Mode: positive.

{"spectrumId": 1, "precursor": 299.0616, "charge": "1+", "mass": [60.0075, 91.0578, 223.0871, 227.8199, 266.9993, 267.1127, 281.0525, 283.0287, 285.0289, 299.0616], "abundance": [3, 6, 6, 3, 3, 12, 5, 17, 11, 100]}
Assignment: Best ion formula, uncertain: C12H16N2O3PS+. This scan alone may not settle the call. Elutes at 1.6 min.

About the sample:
Organisms in the study include: Botrytis cinerea, Bacillus subtilis
Acquired on: Q Exactive HF
Sample: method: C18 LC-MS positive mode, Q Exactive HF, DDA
Data set: Botrytis-Bacillus - Interaction
